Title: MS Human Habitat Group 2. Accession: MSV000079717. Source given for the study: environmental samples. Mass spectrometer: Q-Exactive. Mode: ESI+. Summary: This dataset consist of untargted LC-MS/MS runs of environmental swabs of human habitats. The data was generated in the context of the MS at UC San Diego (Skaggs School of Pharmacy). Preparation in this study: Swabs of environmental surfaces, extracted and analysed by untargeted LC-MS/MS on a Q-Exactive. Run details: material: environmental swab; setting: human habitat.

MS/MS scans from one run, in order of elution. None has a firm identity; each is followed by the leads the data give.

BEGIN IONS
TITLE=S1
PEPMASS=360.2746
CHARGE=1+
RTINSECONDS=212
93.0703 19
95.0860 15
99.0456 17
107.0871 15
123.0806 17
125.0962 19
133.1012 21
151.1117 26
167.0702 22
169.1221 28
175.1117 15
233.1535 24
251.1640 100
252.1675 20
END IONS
Best ion formula, uncertain: C19H38NO5+. This spectrum alone may not be enough to confirm it.
Assigned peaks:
  175.1117 C12H15O+ (loss of C7H23NO4)
  169.1221 C10H17O2+ (loss of C9H21NO3)
  167.0702 C9H11O3+ (loss of C10H27NO2)
  151.1117 C10H15O+
  133.1012 C10H13+
  95.0860 C7H11+
  93.0703 C7H9+

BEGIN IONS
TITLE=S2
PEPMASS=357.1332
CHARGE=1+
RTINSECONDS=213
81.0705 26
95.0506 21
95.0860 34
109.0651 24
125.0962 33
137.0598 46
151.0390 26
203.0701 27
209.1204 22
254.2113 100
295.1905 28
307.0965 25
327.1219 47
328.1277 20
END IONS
Ion formula C20H21O6+; adduct and structure open. This scan alone may not settle the call.
Assigned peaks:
  327.1219 C19H19O5+ (loss of CH2O)
  307.0965 C19H15O4+ (loss of CH6O2)
  203.0701 C12H11O3+ (loss of C8H10O3)
  151.0390 C8H7O3+
  137.0598 C8H9O2+
  109.0651 C7H9O+
  95.0860 C7H11+
  81.0705 C6H9+

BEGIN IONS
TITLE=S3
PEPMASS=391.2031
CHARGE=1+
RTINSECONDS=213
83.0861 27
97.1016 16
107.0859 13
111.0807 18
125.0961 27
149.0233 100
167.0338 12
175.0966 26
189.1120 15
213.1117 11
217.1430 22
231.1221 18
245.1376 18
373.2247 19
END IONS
Small ions: 111.0807 C7H11O+, 107.0859 C8H11+, 97.1016 C7H13+, 83.0861 C6H11+.

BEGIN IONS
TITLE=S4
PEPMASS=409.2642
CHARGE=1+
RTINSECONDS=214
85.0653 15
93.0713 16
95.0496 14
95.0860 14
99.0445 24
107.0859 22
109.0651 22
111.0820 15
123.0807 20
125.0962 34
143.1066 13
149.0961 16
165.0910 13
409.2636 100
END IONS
Small ions: 149.0961 C10H13O+, 143.1066 C8H15O2+, 109.0651 C7H9O+, 107.0859 C8H11+, 99.0445 C5H7O2+, 95.0860 C7H11+, 95.0496 C6H7O+, 85.0653 C5H9O+.

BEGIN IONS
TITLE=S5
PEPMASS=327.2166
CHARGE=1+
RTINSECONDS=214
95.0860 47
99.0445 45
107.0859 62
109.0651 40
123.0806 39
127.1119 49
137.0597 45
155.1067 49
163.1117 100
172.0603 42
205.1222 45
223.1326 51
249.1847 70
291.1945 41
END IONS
Ion C18H31O5+, likely [M+H]+ of C18H30O5; structure open.
Assigned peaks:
  291.1945 C18H27O3+ (loss of 2 H2O)
  249.1847 C16H25O2+ (loss of C2H6O3)
  223.1326 C13H19O3+ (loss of C5H12O2)
  163.1117 C11H15O+ (loss of C7H16O4)
  155.1067 C9H15O2+ (loss of C9H16O3)
  137.0597 C8H9O2+ (loss of C10H22O3)
  127.1119 C8H15O+
  109.0651 C7H9O+
  107.0859 C8H11+
  99.0445 C5H7O2+
  95.0860 C7H11+

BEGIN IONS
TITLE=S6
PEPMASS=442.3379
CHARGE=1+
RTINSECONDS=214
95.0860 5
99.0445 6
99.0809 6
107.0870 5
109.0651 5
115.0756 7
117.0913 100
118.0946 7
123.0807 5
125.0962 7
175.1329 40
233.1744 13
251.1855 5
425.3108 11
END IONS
Likely PPG (7), CC(O)COC(C)COC(C)COC(C)COC(C)COC(C)COC(C)CO or a close isomer (C21H44O8, [M+NH4]+).
Assigned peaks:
  425.3108 C21H45O8+ (loss of NH3)
  251.1855 C12H27O5+ (loss of C9H21NO3)
  233.1744 C12H25O4+
  175.1329 C9H19O3+
  117.0913 C6H13O2+
  115.0756 C6H11O2+
  109.0651 C7H9O+
  99.0809 C6H11O+
  99.0445 C5H7O2+
  95.0860 C7H11+
Ranked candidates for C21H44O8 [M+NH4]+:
  PPG (7), CC(O)COC(C)COC(C)COC(C)COC(C)COC(C)COC(C)CO: 0.44
  OCCCOCCCOCCCOCCCOCCCOCCCOCCCO: 0.10
  CC(O)COCC(C)OCC(C)OCC(C)OCC(C)OCC(C)OCC(C)O: 0.07
  something else: 0.39

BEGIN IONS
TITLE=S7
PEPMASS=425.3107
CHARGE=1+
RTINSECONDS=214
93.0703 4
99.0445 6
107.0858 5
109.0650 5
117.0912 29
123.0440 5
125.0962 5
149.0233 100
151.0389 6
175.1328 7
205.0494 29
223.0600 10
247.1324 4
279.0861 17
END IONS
Ion formula C21H45O8+; adduct and structure open. This scan alone may not settle the call.

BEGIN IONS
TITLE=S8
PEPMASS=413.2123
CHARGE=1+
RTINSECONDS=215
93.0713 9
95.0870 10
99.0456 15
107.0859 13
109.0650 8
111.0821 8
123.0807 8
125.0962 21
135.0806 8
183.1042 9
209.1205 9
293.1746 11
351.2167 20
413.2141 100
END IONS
Small ions: 135.0806 C9H11O+, 109.0650 C7H9O+, 107.0859 C8H11+.

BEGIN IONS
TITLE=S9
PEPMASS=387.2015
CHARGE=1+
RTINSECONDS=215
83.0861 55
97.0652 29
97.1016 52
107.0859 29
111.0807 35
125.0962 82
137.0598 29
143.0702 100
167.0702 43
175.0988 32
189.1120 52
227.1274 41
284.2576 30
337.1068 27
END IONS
Small ions: 143.0702 C7H11O3+, 111.0807 C7H11O+, 107.0859 C8H11+, 97.1016 C7H13+, 97.0652 C6H9O+, 83.0861 C6H11+.

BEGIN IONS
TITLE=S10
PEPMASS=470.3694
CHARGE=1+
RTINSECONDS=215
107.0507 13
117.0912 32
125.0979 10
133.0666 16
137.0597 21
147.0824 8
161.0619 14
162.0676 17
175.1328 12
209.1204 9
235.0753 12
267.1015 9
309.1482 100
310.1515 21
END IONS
Small ions: 117.0912 C6H13O2+.

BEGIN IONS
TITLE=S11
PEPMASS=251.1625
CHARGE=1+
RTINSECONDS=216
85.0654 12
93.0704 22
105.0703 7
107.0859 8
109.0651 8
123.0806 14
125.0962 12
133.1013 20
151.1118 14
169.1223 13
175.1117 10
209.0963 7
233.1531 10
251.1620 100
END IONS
Neutral losses: H2O to 233.1531. Small ions: 169.1223 C10H17O2+, 151.1118 C10H15O+, 133.1013 C10H13+, 85.0654 C5H9O+.

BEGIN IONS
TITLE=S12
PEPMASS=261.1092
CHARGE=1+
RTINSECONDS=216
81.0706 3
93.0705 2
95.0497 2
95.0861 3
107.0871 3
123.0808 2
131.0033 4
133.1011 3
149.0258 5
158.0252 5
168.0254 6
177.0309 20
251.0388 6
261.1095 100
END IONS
Ion C13H18NaO4+, likely [M+Na]+ of C13H18O4; structure open.
Assigned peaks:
  261.1095 C13H18NaO4+ (precursor)
  133.1011 C10H13+ (loss of C3H5NaO4)
  95.0861 C7H11+ (loss of C6H7NaO4)
  95.0497 C6H7O+ (loss of C7H11NaO3)
  93.0705 C7H9+ (loss of C6H9NaO4)
  81.0706 C6H9+ (loss of C7H9NaO4)

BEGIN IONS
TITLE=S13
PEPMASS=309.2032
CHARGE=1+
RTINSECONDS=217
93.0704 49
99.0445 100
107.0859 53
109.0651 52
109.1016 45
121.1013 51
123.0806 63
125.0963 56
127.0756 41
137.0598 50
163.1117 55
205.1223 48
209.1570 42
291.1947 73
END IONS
Small ions: 127.0756 C7H11O2+, 109.1016 C8H13+, 109.0651 C7H9O+, 107.0859 C8H11+, 99.0445 C5H7O2+, 93.0704 C7H9+.

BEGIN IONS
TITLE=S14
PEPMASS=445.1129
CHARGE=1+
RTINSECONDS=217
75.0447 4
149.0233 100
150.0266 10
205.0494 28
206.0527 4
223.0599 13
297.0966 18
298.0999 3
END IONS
Best ion formula, uncertain: C22H21O10+.
Assigned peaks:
  297.0966 C14H17O7+ (loss of C8H4O3)
  223.0599 C11H11O5+
  205.0494 C11H9O4+
  149.0233 C8H5O3+
  75.0447 C3H7O2+

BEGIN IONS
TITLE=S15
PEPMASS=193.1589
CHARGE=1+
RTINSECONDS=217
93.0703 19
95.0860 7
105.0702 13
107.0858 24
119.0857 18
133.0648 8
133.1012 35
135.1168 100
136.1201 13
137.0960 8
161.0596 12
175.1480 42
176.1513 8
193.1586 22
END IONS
Ion C13H21O+, likely [M+H]+ of C13H20O; structure open.
Assigned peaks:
  193.1586 C13H21O+ (precursor)
  175.1480 C13H19+ (loss of H2O)
  137.0960 C9H13O+ (loss of C4H8)
  135.1168 C10H15+ (loss of C3H6O)
  133.1012 C10H13+ (loss of C3H8O)
  119.0857 C9H11+ (loss of C4H10O)
  107.0858 C8H11+ (loss of C5H10O)
  105.0702 C8H9+ (loss of C5H12O)
  95.0860 C7H11+ (loss of C6H10O)
  93.0703 C7H9+ (loss of C6H12O)
Ranked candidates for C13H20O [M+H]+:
  Ionone, CC(=O)C=CC1C(C)=CCCC1(C)C: 0.10
  1-(3-methyl-6-prop-1-en-2-ylcyclohex-2-en-1-yl)propan-2-one, C=C(C)C1CCC(C)=CC1CC(C)=O: 0.05
  pseudoionone, CC(=O)C=CC=C(C)CCC=C(C)C: 0.04
  something else: 0.81

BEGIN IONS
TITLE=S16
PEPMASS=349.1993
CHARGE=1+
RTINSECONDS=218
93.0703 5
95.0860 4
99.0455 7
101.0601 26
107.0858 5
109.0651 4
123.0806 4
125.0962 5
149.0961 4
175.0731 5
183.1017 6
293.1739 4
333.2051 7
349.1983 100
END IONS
Small ions: 149.0961 C10H13O+, 109.0651 C7H9O+, 107.0858 C8H11+, 101.0601 C5H9O2+, 95.0860 C7H11+, 93.0703 C7H9+. Tentative formulas, best first: C20H29O5+ (score 0.13, explains 77%).

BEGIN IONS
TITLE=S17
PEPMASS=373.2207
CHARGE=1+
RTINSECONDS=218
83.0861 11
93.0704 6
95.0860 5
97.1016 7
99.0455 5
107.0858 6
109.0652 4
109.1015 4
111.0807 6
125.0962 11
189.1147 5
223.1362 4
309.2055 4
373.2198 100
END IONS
Neutral losses: CH2O2 + H2O to 309.2055. Small ions: 111.0807 C7H11O+, 109.1015 C8H13+, 109.0652 C7H9O+, 107.0858 C8H11+, 97.1016 C7H13+, 95.0860 C7H11+, 93.0704 C7H9+, 83.0861 C6H11+.

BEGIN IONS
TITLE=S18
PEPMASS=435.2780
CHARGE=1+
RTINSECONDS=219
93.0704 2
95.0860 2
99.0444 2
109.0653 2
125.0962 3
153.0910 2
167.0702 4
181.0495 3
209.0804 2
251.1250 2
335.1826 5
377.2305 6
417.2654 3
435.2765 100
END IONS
Small ions: 109.0653 C7H9O+, 99.0444 C5H7O2+, 95.0860 C7H11+, 93.0704 C7H9+.

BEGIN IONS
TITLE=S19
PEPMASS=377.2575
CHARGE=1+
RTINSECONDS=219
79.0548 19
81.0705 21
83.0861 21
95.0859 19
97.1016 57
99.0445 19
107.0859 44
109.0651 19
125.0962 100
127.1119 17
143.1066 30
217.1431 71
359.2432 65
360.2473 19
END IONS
Small ions: 143.1066 C8H15O2+, 127.1119 C8H15O+, 109.0651 C7H9O+, 107.0859 C8H11+, 99.0445 C5H7O2+, 97.1016 C7H13+, 95.0859 C7H11+, 83.0861 C6H11+, 81.0705 C6H9+, 79.0548 C6H7+.

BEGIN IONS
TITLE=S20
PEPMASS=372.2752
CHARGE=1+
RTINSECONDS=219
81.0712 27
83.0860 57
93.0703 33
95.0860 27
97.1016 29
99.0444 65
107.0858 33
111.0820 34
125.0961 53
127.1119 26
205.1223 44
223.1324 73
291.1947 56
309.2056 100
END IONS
Small ions: 127.1119 C8H15O+, 107.0858 C8H11+, 99.0444 C5H7O2+, 97.1016 C7H13+, 95.0860 C7H11+, 93.0703 C7H9+, 83.0860 C6H11+. Tentative formulas, best first: C20H38NO5+ (score 0.41, explains 67%).

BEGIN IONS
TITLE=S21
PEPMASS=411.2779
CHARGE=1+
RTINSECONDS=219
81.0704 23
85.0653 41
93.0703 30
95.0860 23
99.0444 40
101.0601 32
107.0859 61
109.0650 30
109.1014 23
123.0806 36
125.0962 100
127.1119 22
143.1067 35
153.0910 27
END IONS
Small ions: 143.1067 C8H15O2+, 127.1119 C8H15O+, 109.1014 C8H13+, 109.0650 C7H9O+, 107.0859 C8H11+, 101.0601 C5H9O2+, 99.0444 C5H7O2+, 95.0860 C7H11+, 93.0703 C7H9+, 85.0653 C5H9O+, 81.0704 C6H9+.

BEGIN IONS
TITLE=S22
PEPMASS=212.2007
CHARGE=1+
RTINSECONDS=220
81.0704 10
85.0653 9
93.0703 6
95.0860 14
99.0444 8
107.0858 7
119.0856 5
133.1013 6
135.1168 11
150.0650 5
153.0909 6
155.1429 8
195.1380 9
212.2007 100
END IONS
Ion C13H26NO+, likely [M+H]+ of C13H25NO; structure open.
Assigned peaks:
  212.2007 C13H26NO+ (precursor)
  155.1429 C10H19O+ (loss of C3H7N)
  135.1168 C10H15+ (loss of C3H11NO)
  107.0858 C8H11+ (loss of C5H15NO)
  95.0860 C7H11+ (loss of C6H15NO)
  93.0703 C7H9+ (loss of C6H17NO)
  85.0653 C5H9O+ (loss of C8H17N)
  81.0704 C6H9+ (loss of C7H17NO)

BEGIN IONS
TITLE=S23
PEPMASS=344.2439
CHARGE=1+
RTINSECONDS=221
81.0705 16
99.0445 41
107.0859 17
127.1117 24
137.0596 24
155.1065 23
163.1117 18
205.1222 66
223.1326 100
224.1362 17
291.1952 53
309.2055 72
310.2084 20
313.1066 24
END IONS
Ion C18H34NO5+, likely [M+NH4]+ of C18H30O5; structure open.
Assigned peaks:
  309.2055 C18H29O4+ (loss of H2O + NH3)
  291.1952 C18H27O3+ (loss of 2 H2O + NH3)
  163.1117 C11H15O+ (loss of C7H19NO4)
  155.1065 C9H15O2+ (loss of C9H19NO3)
  137.0596 C8H9O2+
  127.1117 C8H15O+
  107.0859 C8H11+
  99.0445 C5H7O2+
  81.0705 C6H9+

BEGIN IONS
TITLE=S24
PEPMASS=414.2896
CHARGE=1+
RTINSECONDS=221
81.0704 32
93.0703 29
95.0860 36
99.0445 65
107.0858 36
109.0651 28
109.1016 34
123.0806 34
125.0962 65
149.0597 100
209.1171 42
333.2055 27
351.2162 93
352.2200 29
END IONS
Small ions: 109.1016 C8H13+, 109.0651 C7H9O+, 107.0858 C8H11+, 99.0445 C5H7O2+, 95.0860 C7H11+, 93.0703 C7H9+, 81.0704 C6H9+.

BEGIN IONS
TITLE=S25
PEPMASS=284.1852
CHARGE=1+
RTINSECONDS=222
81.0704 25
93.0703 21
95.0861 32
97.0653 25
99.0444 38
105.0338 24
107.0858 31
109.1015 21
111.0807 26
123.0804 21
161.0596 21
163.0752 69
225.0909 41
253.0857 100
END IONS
Ion C15H26NO4+, likely [M+NH4]+ of C15H22O4; structure open.
Assigned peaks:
  111.0807 C7H11O+ (loss of C8H15NO3)
  109.1015 C8H13+ (loss of C7H13NO4)
  107.0858 C8H11+ (loss of C7H15NO4)
  105.0338 C7H5O+ (loss of C8H21NO3)
  99.0444 C5H7O2+ (loss of C10H19NO2)
  97.0653 C6H9O+ (loss of C9H17NO3)
  95.0861 C7H11+ (loss of C8H15NO4)
  93.0703 C7H9+ (loss of C8H17NO4)
  81.0704 C6H9+

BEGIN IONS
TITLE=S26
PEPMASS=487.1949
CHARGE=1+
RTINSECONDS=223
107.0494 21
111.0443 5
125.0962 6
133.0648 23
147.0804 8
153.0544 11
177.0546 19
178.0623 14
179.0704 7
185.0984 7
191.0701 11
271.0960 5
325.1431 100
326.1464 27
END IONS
Neutral losses: C6H10O5 to 325.1431. Small ions: 111.0443 C6H7O2+, 107.0494 C7H7O+.

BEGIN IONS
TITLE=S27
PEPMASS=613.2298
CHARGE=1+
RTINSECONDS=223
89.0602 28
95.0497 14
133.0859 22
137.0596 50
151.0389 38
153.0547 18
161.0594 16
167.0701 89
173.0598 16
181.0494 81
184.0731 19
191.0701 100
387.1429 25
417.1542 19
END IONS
Best ion formula, uncertain: C32H37O12+.
Assigned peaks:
  417.1542 C22H25O8+ (loss of C10H12O4)
  387.1429 C21H23O7+
  191.0701 C11H11O3+
  184.0731 C9H12O4+•
  181.0494 C9H9O4+
  173.0598 C11H9O2+
  167.0701 C9H11O3+
  161.0594 C10H9O2+
  153.0547 C8H9O3+
  151.0389 C8H7O3+
  137.0596 C8H9O2+
  133.0859 C6H13O3+
  95.0497 C6H7O+
  89.0602 C4H9O2+

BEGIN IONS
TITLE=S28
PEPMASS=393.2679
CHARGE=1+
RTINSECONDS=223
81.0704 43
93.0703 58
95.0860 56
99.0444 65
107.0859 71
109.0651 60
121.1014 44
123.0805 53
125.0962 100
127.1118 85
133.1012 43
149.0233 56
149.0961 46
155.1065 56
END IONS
Small ions: 149.0961 C10H13O+, 133.1012 C10H13+, 127.1118 C8H15O+, 121.1014 C9H13+, 109.0651 C7H9O+, 107.0859 C8H11+, 99.0444 C5H7O2+, 95.0860 C7H11+, 93.0703 C7H9+, 81.0704 C6H9+. Tentative formulas, best first: C20H41O5S+ (score 0.40, explains 96%).

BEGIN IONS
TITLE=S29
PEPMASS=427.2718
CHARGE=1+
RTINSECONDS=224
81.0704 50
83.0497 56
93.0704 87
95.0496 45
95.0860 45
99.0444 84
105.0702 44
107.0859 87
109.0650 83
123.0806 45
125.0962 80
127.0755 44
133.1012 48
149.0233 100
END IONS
Small ions: 133.1012 C10H13+, 127.0755 C7H11O2+, 109.0650 C7H9O+, 107.0859 C8H11+, 105.0702 C8H9+, 99.0444 C5H7O2+, 95.0860 C7H11+, 95.0496 C6H7O+, 93.0704 C7H9+, 83.0497 C5H7O+, 81.0704 C6H9+.
